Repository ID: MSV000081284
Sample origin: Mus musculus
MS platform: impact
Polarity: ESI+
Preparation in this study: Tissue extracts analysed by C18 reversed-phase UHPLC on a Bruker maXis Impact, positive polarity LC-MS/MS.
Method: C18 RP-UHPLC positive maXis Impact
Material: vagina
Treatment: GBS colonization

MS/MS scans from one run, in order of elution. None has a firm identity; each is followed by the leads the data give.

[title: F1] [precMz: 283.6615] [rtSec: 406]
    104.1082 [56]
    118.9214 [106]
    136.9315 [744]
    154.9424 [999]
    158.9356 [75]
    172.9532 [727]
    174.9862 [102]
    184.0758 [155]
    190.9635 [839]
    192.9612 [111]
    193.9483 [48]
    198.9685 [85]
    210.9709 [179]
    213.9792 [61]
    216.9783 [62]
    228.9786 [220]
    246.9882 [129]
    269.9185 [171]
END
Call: Reads as inorganic or metal-containing ion.

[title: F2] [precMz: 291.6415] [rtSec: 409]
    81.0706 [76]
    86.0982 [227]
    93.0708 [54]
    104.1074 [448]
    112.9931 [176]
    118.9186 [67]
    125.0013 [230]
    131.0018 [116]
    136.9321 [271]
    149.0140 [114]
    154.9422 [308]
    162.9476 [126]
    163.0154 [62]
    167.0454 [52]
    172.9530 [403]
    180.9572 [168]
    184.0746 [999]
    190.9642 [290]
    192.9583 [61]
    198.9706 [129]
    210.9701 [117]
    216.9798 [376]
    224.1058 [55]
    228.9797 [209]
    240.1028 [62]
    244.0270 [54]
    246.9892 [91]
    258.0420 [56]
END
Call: Not annotated.

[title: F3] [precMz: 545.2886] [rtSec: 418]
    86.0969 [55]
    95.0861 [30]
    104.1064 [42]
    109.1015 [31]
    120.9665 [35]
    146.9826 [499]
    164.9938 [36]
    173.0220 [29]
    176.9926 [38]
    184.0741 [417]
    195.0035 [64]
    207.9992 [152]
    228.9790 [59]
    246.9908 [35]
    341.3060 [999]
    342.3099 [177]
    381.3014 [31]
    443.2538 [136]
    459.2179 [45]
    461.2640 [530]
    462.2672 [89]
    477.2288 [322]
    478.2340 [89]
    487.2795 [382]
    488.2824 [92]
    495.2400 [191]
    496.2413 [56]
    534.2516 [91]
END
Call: Neutral losses: C5H8 to 477.2288.

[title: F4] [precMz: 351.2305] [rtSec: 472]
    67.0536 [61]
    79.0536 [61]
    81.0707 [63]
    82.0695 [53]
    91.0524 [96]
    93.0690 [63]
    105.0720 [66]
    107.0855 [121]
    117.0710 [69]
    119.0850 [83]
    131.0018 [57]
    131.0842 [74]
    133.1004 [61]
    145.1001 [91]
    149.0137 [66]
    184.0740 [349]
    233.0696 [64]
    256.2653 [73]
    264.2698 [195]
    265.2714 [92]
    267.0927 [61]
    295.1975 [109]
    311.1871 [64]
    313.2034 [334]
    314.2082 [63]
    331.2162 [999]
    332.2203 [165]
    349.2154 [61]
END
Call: No confident match or formula.
